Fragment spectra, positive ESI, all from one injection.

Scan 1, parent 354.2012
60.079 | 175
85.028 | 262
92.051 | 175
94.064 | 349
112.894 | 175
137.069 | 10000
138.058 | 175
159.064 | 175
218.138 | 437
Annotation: Tentative formulas, best first: C17H28N3O5+ (76% of fragment height). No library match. RT = 4.5 min

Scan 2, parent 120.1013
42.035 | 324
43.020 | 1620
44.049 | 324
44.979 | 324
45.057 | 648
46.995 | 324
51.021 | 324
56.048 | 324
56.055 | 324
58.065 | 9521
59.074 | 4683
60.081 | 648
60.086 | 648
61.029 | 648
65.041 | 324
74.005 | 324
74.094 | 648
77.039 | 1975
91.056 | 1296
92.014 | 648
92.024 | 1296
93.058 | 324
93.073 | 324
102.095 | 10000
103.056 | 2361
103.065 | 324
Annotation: Ion formula C5H14NO2+; adduct and structure open. This scan alone may not settle the call. Some main peaks are unassigned, so the spectrum may be mixed. The spectrum may be mixed. RT = 4.5 min

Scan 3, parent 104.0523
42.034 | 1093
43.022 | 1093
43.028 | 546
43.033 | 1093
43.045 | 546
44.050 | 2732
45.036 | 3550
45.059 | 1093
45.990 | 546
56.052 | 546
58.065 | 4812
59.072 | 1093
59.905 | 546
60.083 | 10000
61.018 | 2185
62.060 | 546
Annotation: Ion formula C4H10NS+; adduct and structure open. This scan alone may not settle the call. Some main peaks are unassigned, so the spectrum may be mixed. RT = 4.5 min

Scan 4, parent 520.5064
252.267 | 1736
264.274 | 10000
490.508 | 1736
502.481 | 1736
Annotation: Best ion formula, uncertain: C34H66NO2+. This scan alone may not settle the call. Some main peaks are unassigned, so the spectrum may be mixed. RT = 4.6 min

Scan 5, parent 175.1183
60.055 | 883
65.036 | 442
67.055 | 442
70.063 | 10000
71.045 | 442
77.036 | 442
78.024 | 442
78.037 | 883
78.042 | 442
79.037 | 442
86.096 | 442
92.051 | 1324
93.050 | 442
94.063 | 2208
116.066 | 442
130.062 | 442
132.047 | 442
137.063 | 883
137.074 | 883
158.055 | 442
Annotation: Best ion formula, uncertain: C6H15N4O2+. Some main peaks are unassigned, so the spectrum may be mixed. RT = 4.6 min

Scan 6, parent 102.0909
42.038 | 307
44.050 | 307
44.981 | 1533
46.996 | 920
58.067 | 10000 <C3H8N+ (C2H4O lost)>
59.075 | 2102
67.055 | 307
72.050 | 307
74.008 | 1226
74.013 | 307
87.065 | 307
Annotation: Best ion formula, uncertain: C5H12NO+. Estimated probability 0.82. RT = 4.6 min.
Chance of each structure for C5H11NO [M+H]+: 10% N-Methylmorpholine, CN1CCOCC1; 90% not listed

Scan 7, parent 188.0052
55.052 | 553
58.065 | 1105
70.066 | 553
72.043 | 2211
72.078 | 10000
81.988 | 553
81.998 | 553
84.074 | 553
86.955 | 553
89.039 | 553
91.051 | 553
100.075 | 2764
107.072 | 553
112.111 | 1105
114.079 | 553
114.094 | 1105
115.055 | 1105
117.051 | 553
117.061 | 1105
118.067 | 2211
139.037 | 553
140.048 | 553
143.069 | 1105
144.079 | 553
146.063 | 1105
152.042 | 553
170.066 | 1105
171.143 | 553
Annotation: No confident formula. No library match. The spectrum may be mixed. RT = 4.6 min

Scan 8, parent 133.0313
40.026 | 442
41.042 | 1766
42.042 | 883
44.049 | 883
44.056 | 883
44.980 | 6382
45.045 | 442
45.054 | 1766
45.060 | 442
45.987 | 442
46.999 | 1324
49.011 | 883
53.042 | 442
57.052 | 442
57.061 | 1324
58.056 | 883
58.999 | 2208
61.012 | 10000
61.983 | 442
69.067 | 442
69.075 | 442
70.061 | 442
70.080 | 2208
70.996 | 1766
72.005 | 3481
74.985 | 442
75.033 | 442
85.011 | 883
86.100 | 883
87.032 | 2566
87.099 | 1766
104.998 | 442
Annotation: Ion formula C5H9O2S+; adduct and structure open. This ion alone may not settle the call. Some main peaks are unassigned, so the spectrum may be mixed. RT = 4.6 min

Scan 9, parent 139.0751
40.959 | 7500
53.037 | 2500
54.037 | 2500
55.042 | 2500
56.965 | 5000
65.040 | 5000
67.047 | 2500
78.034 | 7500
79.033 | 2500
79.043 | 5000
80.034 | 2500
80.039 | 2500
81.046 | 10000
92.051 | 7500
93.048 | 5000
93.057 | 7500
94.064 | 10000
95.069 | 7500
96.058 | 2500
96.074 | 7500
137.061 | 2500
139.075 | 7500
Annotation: Low-mass fragments fit 81.046 C4H5N2+, 78.034 C5H4N+. No confident formula. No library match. The spectrum may be mixed. RT = 4.6 min

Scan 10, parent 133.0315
40.027 | 283
41.039 | 1625 <C3H5+ (C2H4O2S lost)>
42.033 | 424
42.042 | 2432
43.061 | 283
43.972 | 283
44.050 | 2261
44.060 | 424
44.979 | 10000 <CHS+ (C4H8O2 lost)>
45.038 | 283
45.054 | 1523
45.987 | 1533
46.992 | 1332
49.012 | 424 <CH5S+ (C4H4O2 lost)>
51.020 | 283
53.039 | 1029 <C4H5+ (CH4O2S lost)>
56.053 | 283
57.033 | 565 <C3H5O+ (C2H4OS lost)>
57.055 | 283
57.986 | 283
58.060 | 424
58.994 | 2391 <C2H3S+ (C3H6O2 lost)>
61.011 | 9849 <C2H5S+ (C3H4O2 lost)>
68.031 | 283
69.070 | 565 <C5H9+ (O2S lost)>
70.062 | 283
70.072 | 1907
70.997 | 3643
72.001 | 4106
74.990 | 565 <C2H3OS+ (C3H6O lost)>
77.005 | 565 <C2H5OS+ (C3H4O lost)>
85.008 | 1039
85.028 | 424 <C4H5O2+ (CH4S lost)>
86.096 | 565
87.023 | 2351
87.099 | 1857
Annotation: Likely formula C5H8O2S ([M+H]+, ion C5H9O2S+). Estimated probability 0.89. RT = 4.6 min

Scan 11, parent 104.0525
43.018 | 1418
44.051 | 7095
45.037 | 5674
45.059 | 4258
56.050 | 4258 <C3H6N+ (CH4S lost)>
58.065 | 10000 <C3H8N+ (CH2S lost)>
59.071 | 2837
60.082 | 5674 <C3H10N+ (CS lost)>
61.010 | 8516 <C2H5S+ (C2H5N lost)>
Annotation: Likely formula C4H9NS ([M+H]+, ion C4H10NS+). This scan alone may not settle the call. Estimated probability 0.91. RT = 4.6 min.
Chance of each structure for C4H9NS [M+H]+: 29% Thiomorpholine, C1CSCCN1; 4% 2-methyl-1,3-thiazolidine, CC1NCCS1; 67% not listed

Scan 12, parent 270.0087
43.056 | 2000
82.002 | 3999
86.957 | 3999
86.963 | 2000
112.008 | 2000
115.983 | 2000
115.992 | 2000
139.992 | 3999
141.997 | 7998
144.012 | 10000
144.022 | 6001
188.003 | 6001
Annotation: Tentative formulas, best first: C10H9ClN3O2S+ (80% of fragment height). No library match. RT = 4.6 min

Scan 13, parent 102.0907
42.034 | 412 <C2H4N+ (C3H8O lost)>
43.019 | 412 <C2H3O+ (C3H9N lost)>
44.052 | 412
44.978 | 412
46.996 | 1649
56.050 | 825 <C3H6N+ (C2H6O lost)>
57.890 | 412
58.065 | 10000 <C3H8N+ (C2H4O lost)>
59.073 | 2856
72.052 | 825
74.011 | 825
102.091 | 412 <C5H12NO+ (precursor)>
Annotation: Best ion formula, uncertain: C5H12NO+. Estimated probability 0.82. RT = 4.6 min.
Chance of each structure for C5H11NO [M+H]+: 10% N-Methylmorpholine, CN1CCOCC1; 90% not listed

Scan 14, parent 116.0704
43.028 | 2000
56.049 | 10000 <C3H6N+ (C2H4O2 lost)>
59.996 | 2000
70.068 | 3999
84.042 | 2000
Annotation: Likely formula C5H9NO2 ([M+H]+, ion C5H10NO2+). Estimated probability 0.87. RT = 4.7 min

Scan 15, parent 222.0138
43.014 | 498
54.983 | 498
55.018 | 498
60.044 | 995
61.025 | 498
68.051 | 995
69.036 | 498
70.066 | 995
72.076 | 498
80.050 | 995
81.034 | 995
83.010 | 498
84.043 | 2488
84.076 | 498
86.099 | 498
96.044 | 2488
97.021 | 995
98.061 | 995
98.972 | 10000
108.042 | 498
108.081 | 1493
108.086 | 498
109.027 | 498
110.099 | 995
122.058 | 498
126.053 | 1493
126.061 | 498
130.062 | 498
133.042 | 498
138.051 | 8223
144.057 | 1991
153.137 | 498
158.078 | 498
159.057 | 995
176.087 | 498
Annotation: Low-mass fragments fit 60.044 C2H6NO+. No confident formula. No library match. RT = 4.7 min

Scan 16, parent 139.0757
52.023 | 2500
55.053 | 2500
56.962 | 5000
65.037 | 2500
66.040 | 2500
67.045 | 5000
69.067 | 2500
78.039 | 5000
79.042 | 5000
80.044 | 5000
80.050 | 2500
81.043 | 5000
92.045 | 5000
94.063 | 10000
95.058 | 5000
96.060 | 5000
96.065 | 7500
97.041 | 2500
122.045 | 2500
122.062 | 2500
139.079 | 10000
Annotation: Low-mass fragments fit 97.041 C4H5N2O+, 80.050 C5H6N+, 55.053 C4H7+. No confident formula. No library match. RT = 4.7 min

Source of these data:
Species: Homo sapiens
Acquired on: ABI Sciex 6600 TripleTOF
Run details: genotype: circLARP2 knockout; strain: PLC/PRF/5 (PLC) hepatocellular carcinoma cell line; material: Cultured cells; chromatography: HILIC; ACQUITY UPLC BEH Amide (100 x 2.1mm,1.7um)
Project: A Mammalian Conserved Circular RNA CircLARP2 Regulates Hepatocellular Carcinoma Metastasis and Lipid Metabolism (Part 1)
